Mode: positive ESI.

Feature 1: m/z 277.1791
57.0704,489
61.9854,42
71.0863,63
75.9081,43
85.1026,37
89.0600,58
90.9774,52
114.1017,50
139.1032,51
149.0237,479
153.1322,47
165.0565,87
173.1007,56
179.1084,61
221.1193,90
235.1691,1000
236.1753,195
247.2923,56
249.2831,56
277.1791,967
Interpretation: Ion formula probably C17H25O3+. It comes off at 5.3 min.
Structure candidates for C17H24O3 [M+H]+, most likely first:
(2,6-ditert-butyl-4-formylphenyl) acetate, CC(=O)Oc1c(C(C)(C)C)cc(C=O)cc1C(C)(C)C: 0.43
(2,4-ditert-butyl-6-formylphenyl) acetate, CC(=O)Oc1c(C=O)cc(C(C)(C)C)cc1C(C)(C)C: 0.05
something else: 0.52
Assigned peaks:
57.0704 = C4H9+
71.0863 = C5H11+
149.0237 = C8H5O3+
165.0565 = C9H9O3+
179.1084 = C11H15O2+ (C6H10O lost)
221.1193 = C13H17O3+ (C4H8 lost)
235.1691 = C15H23O2+ (C2H2O lost)
277.1791 = C17H25O3+ (precursor)

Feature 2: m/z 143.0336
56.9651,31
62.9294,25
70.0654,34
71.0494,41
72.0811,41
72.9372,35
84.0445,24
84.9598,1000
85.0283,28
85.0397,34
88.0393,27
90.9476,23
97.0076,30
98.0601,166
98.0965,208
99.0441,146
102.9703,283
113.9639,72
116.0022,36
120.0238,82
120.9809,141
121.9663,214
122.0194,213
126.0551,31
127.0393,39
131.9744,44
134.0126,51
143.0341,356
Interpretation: Losses from the precursor: CO2 to 99.0441. It comes off at 2.3 min.

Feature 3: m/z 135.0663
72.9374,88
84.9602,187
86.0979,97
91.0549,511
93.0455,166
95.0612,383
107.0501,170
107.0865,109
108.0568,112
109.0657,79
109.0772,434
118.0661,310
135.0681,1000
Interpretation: Unknown. It comes off at 3.8 min.

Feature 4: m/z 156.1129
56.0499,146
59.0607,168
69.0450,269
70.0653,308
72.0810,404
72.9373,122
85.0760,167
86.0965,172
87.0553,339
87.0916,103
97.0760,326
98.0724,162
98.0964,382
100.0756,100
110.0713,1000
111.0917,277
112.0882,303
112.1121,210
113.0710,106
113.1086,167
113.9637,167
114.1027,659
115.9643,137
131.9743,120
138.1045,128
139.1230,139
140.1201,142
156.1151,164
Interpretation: Ion C7H14N3O+, likely [M+H]+ of C7H13N3O; structure open. It comes off at 5.7 min.
Assigned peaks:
56.0499 = C3H6N+
59.0607 = C2H7N2+ (C5H7NO lost)
69.0450 = C3H5N2+ (C4H9NO lost)
70.0653 = C4H8N+ (C3H6N2O lost)
72.0810 = C4H10N+ (C3H4N2O lost)
85.0760 = C4H9N2+ (C3H5NO lost)
86.0965 = C5H12N+ (C2H2N2O lost)
87.0553 = C3H7N2O+ (C4H7N lost)
87.0916 = C4H11N2+ (C3H3NO lost)
97.0760 = C5H9N2+ (C2H5NO lost)
98.0724 = C4H8N3+ (C3H6O lost)
98.0964 = C6H12N+ (CH2N2O lost)
100.0756 = C5H10NO+ (C2H4N2 lost)
110.0713 = C5H8N3+ (C2H6O lost)
111.0917 = C6H11N2+ (CH3NO lost)
113.0710 = C5H9N2O+ (C2H5N lost)
113.1086 = C6H13N2+ (HNCO lost)
114.1027 = C5H12N3+ (C2H2O lost)
138.1045 = C7H12N3+ (H2O lost)
156.1151 = C7H14N3O+ (precursor)

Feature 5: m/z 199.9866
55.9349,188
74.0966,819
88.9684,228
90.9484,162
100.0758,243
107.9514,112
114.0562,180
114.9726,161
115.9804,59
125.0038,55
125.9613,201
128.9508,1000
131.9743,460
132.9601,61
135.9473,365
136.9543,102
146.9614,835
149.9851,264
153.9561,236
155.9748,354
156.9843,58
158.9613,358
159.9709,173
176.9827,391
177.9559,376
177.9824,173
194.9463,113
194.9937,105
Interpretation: Reads as inorganic or metal-containing ion. It comes off at 9.0 min.

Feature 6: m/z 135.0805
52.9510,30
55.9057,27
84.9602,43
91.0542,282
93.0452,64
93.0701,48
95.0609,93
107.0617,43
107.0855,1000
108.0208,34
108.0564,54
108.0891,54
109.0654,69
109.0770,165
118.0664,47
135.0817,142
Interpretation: Ion formula probably C9H11O+. Possibly formed in the source. It comes off at 4.1 min.
Assigned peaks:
91.0542 = C7H7+ (C2H4O lost)
93.0701 = C7H9+ (C2H2O lost)
107.0855 = C8H11+ (CO lost)
109.0654 = C7H9O+ (C2H2 lost)
135.0817 = C9H11O+ (precursor)

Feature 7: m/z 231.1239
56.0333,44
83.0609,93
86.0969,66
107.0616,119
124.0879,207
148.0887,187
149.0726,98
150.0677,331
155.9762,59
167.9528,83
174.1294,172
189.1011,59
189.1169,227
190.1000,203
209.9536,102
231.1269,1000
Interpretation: Tentative formulas, best first: C12H15N4O+ 0.39. By mass alone: 86.0969 C5H12N+, 83.0609 C4H7N2+. It comes off at 5.3 min.

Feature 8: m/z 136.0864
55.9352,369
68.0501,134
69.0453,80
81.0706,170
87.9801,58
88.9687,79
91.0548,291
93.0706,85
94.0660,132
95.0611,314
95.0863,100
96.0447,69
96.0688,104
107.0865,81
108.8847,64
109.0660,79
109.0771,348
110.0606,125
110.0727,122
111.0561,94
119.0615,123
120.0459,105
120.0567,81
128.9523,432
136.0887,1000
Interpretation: Ion formula probably C7H10N3+. It comes off at 5.1 min.

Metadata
Mass spectrometer: Q-Exactive
Run type: blank
Data set: Mouse Fecal Metabolites
